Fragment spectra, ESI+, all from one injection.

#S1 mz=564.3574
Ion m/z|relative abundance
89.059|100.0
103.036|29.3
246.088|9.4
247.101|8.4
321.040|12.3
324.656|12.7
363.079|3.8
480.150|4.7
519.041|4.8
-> Likely dodecaethylene glycol, OCCOCCOCCOCCOCCOCCOCCOCCOCCOCCOCCOCCO (C24H50O13, [M+NH4]+). It comes off at 6.2 min.
Candidates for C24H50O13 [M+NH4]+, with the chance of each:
  dodecaethylene glycol, OCCOCCOCCOCCOCCOCCOCCOCCOCCOCCOCCOCCO 0.75
  something else 0.25
Peak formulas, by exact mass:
  89.059 C4H9O2+

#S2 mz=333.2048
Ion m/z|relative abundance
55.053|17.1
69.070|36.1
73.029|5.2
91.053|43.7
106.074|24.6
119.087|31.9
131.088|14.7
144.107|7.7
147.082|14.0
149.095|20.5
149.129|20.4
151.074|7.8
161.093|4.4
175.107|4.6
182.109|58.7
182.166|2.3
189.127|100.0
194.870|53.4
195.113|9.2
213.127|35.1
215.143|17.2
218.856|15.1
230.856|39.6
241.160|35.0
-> Tentative composition C20H29O4+. It comes off at 6.2 min.
Candidates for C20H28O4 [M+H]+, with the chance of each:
  Furanopetasin, CC=C(C)C(=O)OC1CC(C)C2(C)Cc3c(C)coc3C(O)C2C1 0.13
  something else 0.87
Peak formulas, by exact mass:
  69.070 C5H9+
  73.029 C3H5O2+
  149.095 C10H13O+
  182.109 C14H14+•
  189.127 C13H17O+
  213.127 C15H17O+
  215.143 C15H19O+
  241.160 C17H21O+ loss of C3H8O3

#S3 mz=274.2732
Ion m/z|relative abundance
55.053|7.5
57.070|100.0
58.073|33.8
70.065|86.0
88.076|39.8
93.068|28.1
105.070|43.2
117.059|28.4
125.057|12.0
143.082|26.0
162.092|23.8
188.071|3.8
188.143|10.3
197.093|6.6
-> [M+H]+ of C16H35NO2; a weak lead is Lauryldiethanolamine, CCCCCCCCCCCCN(CCO)CCO or something close to it. Class: Fatty Acyls. It comes off at 6.2 min.
Candidates, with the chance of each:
  Lauryldiethanolamine, CCCCCCCCCCCCN(CCO)CCO as [M+H]+ 0.44
  Palmitic acid, CCCCCCCCCCCCCCCC(=O)O as [M+NH4]+ 0.12
  something else 0.44
Peak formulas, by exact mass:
  55.053 C4H7+
  57.070 C4H9+
  70.065 C4H8N+
  88.076 C4H10NO+

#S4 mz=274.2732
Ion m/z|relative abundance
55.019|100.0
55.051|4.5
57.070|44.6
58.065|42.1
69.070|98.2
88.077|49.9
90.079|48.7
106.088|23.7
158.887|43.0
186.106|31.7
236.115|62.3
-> Tentative composition C16H36NO2+. It comes off at 6.2 min.

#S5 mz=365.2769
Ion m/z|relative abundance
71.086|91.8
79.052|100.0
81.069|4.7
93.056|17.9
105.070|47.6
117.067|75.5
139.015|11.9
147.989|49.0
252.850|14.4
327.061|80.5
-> [M+Na]+ of C19H38N2O3; a weak lead is Lauramidopropyl betaine, CCCCCCCCCCCC(=O)NCCC[N+](C)(C)CC(=O)[O-] or something close to it. It comes off at 6.2 min.
Candidates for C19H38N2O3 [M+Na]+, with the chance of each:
  Lauramidopropyl betaine, CCCCCCCCCCCC(=O)NCCC[N+](C)(C)CC(=O)[O-] 0.64
  something else 0.36
Peak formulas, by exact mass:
  71.086 C5H11+
  81.069 C6H9+
  93.056 C6H7N+•
  105.070 C8H9+

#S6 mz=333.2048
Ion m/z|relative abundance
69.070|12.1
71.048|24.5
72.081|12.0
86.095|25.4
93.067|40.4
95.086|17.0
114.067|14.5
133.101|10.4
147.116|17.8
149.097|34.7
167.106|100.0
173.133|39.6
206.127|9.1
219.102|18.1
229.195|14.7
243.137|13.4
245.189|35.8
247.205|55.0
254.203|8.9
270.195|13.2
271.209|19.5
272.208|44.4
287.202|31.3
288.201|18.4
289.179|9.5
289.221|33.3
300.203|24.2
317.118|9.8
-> The ion at 167.106 would be the monomer if this is a proton-bound dimer. Precursor loses C3H2O3 to 247.205. Fragments with one fitting formula: 173.133 C13H17+, 147.116 C11H15+, 133.101 C10H13+, 95.086 C7H11+, 86.095 C5H12N+, 72.081 C4H10N+, 69.070 C5H9+. No confident formula. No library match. It comes off at 6.2 min.

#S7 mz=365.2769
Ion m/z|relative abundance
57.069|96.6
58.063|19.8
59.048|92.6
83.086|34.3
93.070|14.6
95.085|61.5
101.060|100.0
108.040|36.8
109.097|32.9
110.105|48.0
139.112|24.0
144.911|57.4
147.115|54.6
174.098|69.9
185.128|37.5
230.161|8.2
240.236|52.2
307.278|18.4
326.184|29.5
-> Likely Lauramidopropyl betaine, CCCCCCCCCCCC(=O)NCCC[N+](C)(C)CC(=O)[O-] or a close isomer (C19H38N2O3, [M+Na]+). It comes off at 6.2 min.
Candidates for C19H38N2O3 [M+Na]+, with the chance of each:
  Lauramidopropyl betaine, CCCCCCCCCCCC(=O)NCCC[N+](C)(C)CC(=O)[O-] 0.83
  methyl (2S)-6-amino-2-(dodecanoylamino)hexanoate, CCCCCCCCCCCC(=O)NC(CCCCN)C(=O)OC 0.04
  something else 0.13
Peak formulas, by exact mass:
  57.069 C4H9+
  59.048 C3H7O+
  83.086 C6H11+
  93.070 C7H9+
  95.085 C7H11+
  101.060 C5H9O2+
  139.112 C9H15O+
  185.128 C9H17N2O2+

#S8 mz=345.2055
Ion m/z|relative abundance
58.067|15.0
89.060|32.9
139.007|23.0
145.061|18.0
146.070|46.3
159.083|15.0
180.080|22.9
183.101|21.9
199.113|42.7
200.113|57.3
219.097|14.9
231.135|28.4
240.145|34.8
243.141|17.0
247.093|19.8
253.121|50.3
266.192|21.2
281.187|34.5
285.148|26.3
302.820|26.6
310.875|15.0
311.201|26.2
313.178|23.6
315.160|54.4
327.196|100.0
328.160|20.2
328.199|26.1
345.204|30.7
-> Ion formula C21H29O4+; adduct and structure open. Some main peaks are unassigned, so the spectrum may be mixed. It comes off at 6.1 min.

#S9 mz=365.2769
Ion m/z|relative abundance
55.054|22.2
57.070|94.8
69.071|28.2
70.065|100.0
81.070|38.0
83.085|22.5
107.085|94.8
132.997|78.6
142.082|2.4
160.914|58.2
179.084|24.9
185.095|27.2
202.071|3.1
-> [M+Na]+ of C19H38N2O3; a weak lead is Lauramidopropyl betaine, CCCCCCCCCCCC(=O)NCCC[N+](C)(C)CC(=O)[O-] or something close to it. It comes off at 6.2 min.
Candidates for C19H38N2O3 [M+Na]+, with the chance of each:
  Lauramidopropyl betaine, CCCCCCCCCCCC(=O)NCCC[N+](C)(C)CC(=O)[O-] 0.54
  something else 0.46
Peak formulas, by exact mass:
  55.054 C4H7+
  57.070 C4H9+
  70.065 C4H8N+
  81.070 C6H9+
  83.085 C6H11+
  107.085 C8H11+

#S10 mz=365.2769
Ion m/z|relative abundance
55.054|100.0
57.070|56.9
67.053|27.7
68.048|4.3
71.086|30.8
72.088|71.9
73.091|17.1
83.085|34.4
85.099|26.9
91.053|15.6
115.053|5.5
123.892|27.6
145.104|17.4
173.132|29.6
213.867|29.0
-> Likely Lauramidopropyl betaine, CCCCCCCCCCCC(=O)NCCC[N+](C)(C)CC(=O)[O-] or a close isomer (C19H38N2O3, [M+Na]+). It comes off at 6.2 min.
Candidates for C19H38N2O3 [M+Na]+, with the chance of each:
  Lauramidopropyl betaine, CCCCCCCCCCCC(=O)NCCC[N+](C)(C)CC(=O)[O-] 0.44
  N-[2-hydroxy-3-(octanoylamino)propyl]octanamide, CCCCCCCC(=O)NCC(O)CNC(=O)CCCCCCC 0.04
  something else 0.52
Peak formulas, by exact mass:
  55.054 C4H7+
  57.070 C4H9+
  67.053 C5H7+
  68.048 C2H7NNa+
  71.086 C5H11+
  83.085 C6H11+
  115.053 C9H7+
  173.132 C13H17+

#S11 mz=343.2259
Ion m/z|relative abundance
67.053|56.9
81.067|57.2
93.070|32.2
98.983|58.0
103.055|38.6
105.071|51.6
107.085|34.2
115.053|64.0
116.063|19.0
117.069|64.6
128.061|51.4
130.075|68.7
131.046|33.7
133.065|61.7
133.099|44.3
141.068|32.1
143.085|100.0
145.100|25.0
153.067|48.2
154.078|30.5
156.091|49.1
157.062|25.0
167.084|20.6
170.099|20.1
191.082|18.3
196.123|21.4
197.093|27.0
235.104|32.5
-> Ion formula C22H31O3+; adduct and structure open. It comes off at 6.1 min.

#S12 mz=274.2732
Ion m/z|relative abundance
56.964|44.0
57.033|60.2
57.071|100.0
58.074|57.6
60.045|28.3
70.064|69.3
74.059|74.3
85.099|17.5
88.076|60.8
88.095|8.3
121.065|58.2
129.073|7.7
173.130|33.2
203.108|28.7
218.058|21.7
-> Ion formula C16H36NO2+; adduct and structure open. It comes off at 6.1 min.

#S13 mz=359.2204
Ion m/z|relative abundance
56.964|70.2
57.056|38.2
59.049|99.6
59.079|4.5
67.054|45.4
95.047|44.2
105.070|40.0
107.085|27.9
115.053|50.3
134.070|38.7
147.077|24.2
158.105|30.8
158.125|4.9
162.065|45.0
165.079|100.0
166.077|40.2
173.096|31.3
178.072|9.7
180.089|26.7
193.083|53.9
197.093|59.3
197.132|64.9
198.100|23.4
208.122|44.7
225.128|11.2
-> Ion formula C22H31O4+; adduct and structure open. This scan alone may not settle the call. Some main peaks are unassigned, so the spectrum may be mixed. It comes off at 6.1 min.

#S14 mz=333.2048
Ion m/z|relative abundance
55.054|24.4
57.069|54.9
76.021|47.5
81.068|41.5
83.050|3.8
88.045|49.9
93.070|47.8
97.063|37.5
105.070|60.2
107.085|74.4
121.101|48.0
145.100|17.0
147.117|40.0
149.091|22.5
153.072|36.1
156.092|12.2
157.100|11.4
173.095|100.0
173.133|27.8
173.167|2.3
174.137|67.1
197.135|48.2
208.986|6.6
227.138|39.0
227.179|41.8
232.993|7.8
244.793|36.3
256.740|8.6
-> Tentative composition C20H29O4+. It comes off at 6.2 min.

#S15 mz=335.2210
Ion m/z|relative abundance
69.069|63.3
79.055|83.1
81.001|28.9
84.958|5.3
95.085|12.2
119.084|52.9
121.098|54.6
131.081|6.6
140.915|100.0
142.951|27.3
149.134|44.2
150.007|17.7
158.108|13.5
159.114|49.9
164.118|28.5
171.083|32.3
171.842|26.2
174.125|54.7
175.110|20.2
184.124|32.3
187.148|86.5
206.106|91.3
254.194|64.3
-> Tentative composition C20H31O4+. Some main peaks are unassigned, so the spectrum may be mixed. It comes off at 6.2 min.

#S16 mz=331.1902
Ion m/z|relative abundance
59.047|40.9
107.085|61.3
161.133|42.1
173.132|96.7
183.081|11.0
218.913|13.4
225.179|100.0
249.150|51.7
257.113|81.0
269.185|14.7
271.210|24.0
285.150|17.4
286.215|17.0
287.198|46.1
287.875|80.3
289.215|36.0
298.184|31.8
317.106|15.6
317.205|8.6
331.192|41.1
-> Tentative composition C20H27O4+. This scan alone may not settle the call. Some main peaks are unassigned, so the spectrum may be mixed. It comes off at 6.1 min.

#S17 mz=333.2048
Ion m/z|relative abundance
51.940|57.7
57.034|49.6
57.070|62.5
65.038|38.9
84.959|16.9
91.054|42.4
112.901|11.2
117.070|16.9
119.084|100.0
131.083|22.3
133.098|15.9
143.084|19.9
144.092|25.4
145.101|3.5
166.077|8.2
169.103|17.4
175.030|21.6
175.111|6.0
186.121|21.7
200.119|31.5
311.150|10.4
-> Ion formula C20H29O4+; adduct and structure open. This scan alone may not settle the call. It comes off at 6.2 min.

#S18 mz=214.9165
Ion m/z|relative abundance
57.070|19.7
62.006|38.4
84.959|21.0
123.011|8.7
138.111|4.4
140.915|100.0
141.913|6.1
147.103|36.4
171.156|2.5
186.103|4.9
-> Tentative composition C3H2Cl2N2O3P+. This scan alone may not settle the call. Some main peaks are unassigned, so the spectrum may be mixed. It comes off at 6.2 min.

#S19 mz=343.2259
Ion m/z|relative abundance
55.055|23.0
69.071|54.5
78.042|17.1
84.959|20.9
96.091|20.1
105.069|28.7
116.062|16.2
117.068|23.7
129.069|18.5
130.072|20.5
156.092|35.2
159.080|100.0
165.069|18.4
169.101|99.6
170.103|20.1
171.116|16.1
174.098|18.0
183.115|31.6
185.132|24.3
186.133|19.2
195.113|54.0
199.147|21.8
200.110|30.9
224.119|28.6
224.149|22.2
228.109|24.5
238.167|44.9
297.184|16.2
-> Tentative composition C22H31O3+. It comes off at 6.1 min.

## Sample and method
Organism or sample type: Tolypocladium inflatum
Acquired on: 6545 Q-TOF LC/MS
Preparation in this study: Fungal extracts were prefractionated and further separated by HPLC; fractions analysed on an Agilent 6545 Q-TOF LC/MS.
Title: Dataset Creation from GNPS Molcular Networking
